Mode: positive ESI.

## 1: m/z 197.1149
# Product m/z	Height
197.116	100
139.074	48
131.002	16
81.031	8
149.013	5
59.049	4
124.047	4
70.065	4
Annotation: Tentatively 2,4,6-Triethyl-1,3,5-trioxane, CCC1OC(CC)OC(CC)O1 (C9H18O3, [M+Na]+). Estimated probability 0.61. Retention 412 s.
Chance of each structure for C9H18O3 [M+Na]+: 2,4,6-Triethyl-1,3,5-trioxane, CCC1OC(CC)OC(CC)O1: 0.61 | 1-hydroxypropyl hexanoate, CCCCCC(=O)OC(O)CC: 0.06 | 2,2,4,4,6,6-hexamethyl-1,3,5-trioxane, CC1(C)OC(C)(C)OC(C)(C)O1: 0.03 | other: 0.30
Peak formulas, by exact mass: 59.049 = C3H7O+ (loss of C6H11NaO2) | 81.031 = C3H6NaO+ (loss of C6H12O2) | 139.074 = C6H12NaO2+ (loss of C3H6O) | 197.116 = precursor

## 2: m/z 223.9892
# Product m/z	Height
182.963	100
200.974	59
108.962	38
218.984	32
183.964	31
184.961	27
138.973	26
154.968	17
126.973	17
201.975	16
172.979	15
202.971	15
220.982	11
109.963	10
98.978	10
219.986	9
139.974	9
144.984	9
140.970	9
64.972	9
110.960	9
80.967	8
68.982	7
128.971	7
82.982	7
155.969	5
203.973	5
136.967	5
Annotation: Reads as inorganic or metal-containing ion. Estimated probability 0.80. Retention 64 s.

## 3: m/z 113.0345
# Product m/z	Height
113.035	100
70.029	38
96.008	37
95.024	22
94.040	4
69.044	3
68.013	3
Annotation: [M+H]+ of C4H4N2O2, probably Uracil, O=c1cc[nH]c(=O)[nH]1. Estimated probability 0.79. Retention 84 s.
Chance of each structure for C4H4N2O2 [M+H]+: Uracil, O=c1cc[nH]c(=O)[nH]1: 0.79 | other: 0.21
Peak formulas, by exact mass: 68.013 = C3H2NO+ (loss of CH3NO) | 69.044 = C3H5N2+ (loss of CO2) | 70.029 = C3H4NO+ (loss of HNCO) | 95.024 = C4H3N2O+ (loss of H2O) | 96.008 = C4H2NO2+ (loss of NH3) | 113.035 = precursor

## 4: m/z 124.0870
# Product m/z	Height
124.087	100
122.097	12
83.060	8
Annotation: Best ion formula, uncertain: C6H10N3+. This scan alone may not settle the call. Retention 850 s.

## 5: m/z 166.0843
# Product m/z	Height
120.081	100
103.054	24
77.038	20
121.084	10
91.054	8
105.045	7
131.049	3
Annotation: C9H12NO2+; most likely C9H11NO2 as [M+H]+. No structure assigned. Estimated probability 0.88. Retention 201 s.
Chance of each structure for C9H11NO2 [M+H]+: Phenylalanine, NC(Cc1ccccc1)C(=O)O: 0.30 | other: 0.70
Peak formulas, by exact mass: 77.038 = C6H5+ (loss of C3H7NO2) | 91.054 = C7H7+ (loss of C2H5NO2) | 103.054 = C8H7+ (loss of CH5NO2) | 120.081 = C8H10N+ (loss of CH2O2)

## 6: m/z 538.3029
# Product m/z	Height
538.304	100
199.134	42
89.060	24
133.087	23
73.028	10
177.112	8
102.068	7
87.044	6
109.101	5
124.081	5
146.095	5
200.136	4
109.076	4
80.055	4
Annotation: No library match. Formula: undetermined. Small ions: 89.060 C4H9O2+, 87.044 C4H7O2+, 73.028 C3H5O2+. Commonly read as 89.060 (polyethylene glycol unit), though other structures fit. Retention 878 s.

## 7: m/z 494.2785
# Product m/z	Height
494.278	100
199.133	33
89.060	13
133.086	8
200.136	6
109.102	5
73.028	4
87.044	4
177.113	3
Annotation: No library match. Formula: undetermined. Small ions: 109.102 C8H13+, 89.060 C4H9O2+, 87.044 C4H7O2+, 73.028 C3H5O2+. Commonly read as 89.060 (polyethylene glycol unit), though other structures fit. Retention 875 s.

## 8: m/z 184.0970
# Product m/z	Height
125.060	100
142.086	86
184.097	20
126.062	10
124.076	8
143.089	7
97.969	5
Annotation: C9H14NO3+; most likely C9H13NO3 as [M+H]+. No structure assigned. Estimated probability 0.84. Retention 361 s.
Peak formulas, by exact mass: 124.076 = C7H10NO+ (loss of C2H4O2) | 125.060 = C7H9O2+ (loss of C2H5NO) | 142.086 = C7H12NO2+ (loss of C2H2O) | 184.097 = precursor

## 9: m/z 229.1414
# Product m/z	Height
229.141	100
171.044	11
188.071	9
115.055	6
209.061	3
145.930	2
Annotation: Ion formula C10H22NaO4+; adduct and structure open. This ion alone may not settle the call. Retention 551 s.

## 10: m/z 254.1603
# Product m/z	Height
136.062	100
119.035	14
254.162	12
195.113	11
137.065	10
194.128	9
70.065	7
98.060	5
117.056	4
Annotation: Best ion formula, uncertain: C10H24NO6+. This spectrum alone may not be enough to confirm it. Estimated probability 0.58. Retention 185 s.
Peak formulas, by exact mass: 119.035 = C4H7O4+ (loss of C6H17NO2) | 254.162 = precursor

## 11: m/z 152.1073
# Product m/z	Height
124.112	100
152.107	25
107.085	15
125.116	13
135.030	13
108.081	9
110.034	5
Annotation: C9H14NO+; most likely C9H13NO as [M+H]+. No structure assigned. Estimated probability 0.78. Retention 181 s.
Peak formulas, by exact mass: 107.085 = C8H11+ (loss of CH3NO) | 108.081 = C7H10N+ (loss of C2H4O) | 124.112 = C8H14N+ (loss of CO) | 152.107 = precursor

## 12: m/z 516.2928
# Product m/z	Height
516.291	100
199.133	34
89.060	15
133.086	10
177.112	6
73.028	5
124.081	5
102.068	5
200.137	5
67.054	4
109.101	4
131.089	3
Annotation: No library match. Formula: undetermined. Small ions: 89.060 C4H9O2+, 73.028 C3H5O2+. Commonly read as 89.060 (polyethylene glycol unit), though other structures fit. Retention 876 s.

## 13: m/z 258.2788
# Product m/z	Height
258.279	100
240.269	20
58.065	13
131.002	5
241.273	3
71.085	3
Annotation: C16H36NO+; most likely C16H35NO as [M+H]+. No structure assigned. Estimated probability 0.87. Retention 899 s.
Chance of each structure for C16H35NO [M+H]+: 1-(tridecylamino)propan-2-ol, CCCCCCCCCCCCCNCC(C)O: 0.08 | 14-(dimethylamino)tetradecan-2-ol, CC(O)CCCCCCCCCCCCN(C)C: 0.03 | 1-(dimethylamino)tetradecan-3-ol, CCCCCCCCCCCC(O)CCN(C)C: 0.03 | other: 0.86
Peak formulas, by exact mass: 58.065 = C3H8N+ | 71.085 = C5H11+ (loss of C11H25NO) | 240.269 = C16H34N+ (loss of H2O) | 258.279 = precursor

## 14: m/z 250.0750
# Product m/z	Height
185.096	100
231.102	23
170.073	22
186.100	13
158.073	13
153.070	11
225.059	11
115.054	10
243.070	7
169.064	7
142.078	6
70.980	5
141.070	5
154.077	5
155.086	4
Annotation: Reads as calcium adduct ion (CaC11H16NO3+). Estimated probability 0.57. Retention 740 s.

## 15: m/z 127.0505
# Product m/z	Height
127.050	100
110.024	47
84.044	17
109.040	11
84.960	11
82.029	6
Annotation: [M+H]+ of C5H6N2O2, probably Thymine, Cc1cnc(O)nc1O. Estimated probability 0.72. Retention 146 s.
Chance of each structure for C5H6N2O2 [M+H]+: Thymine, Cc1cnc(O)nc1O: 0.72 | other: 0.28
Peak formulas, by exact mass: 82.029 = C4H4NO+ (loss of CH3NO) | 84.044 = C4H6NO+ (loss of HNCO) | 109.040 = C5H5N2O+ (loss of H2O) | 110.024 = C5H4NO2+ (loss of NH3) | 127.050 = precursor

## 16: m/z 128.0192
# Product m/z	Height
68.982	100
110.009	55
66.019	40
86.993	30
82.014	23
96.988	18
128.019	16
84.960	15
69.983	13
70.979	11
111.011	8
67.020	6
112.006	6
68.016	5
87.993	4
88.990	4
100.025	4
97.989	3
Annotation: Reads as magnesium adduct ion (MgC3H6NO3+). Estimated probability 0.56. Retention 65 s.

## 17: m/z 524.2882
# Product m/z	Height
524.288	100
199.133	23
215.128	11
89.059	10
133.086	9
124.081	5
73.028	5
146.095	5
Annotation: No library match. Candidate ion formulas, none certain: C27H42NO9+ 0.12. Small ions: 89.059 C4H9O2+, 73.028 C3H5O2+. Commonly read as 89.059 (polyethylene glycol unit), though other structures fit. Retention 838 s.

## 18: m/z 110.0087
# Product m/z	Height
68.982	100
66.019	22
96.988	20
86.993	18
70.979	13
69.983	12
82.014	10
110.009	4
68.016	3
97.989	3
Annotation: Reads as magnesium adduct ion (MgC3H4NO2+). Estimated probability 0.73. Retention 64 s.

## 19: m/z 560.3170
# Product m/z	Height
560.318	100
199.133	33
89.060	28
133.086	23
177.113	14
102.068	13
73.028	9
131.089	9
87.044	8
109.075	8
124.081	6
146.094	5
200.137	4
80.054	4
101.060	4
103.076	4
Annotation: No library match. Formula: undetermined. Small ions: 89.060 C4H9O2+, 87.044 C4H7O2+, 73.028 C3H5O2+. Commonly read as 89.060 (polyethylene glycol unit), though other structures fit. Retention 878 s.

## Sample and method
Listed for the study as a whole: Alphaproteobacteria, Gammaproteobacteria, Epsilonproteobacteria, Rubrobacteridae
Mass spectrometer: maXis
Study design: Sixty difficult-to-grow marine and terrestrial bacterial strains from four phyla were cultivated and their intracellular metabolomes profiled by LC-MS/MS. The aim was to compare metabolic potential across strains and phyla and pre-select promising producers of novel natural products. The design has one extract per strain and no treatment groups.
Extract: acetone extract of biomass
Method: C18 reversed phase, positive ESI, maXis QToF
Material: bacterial cells
Project: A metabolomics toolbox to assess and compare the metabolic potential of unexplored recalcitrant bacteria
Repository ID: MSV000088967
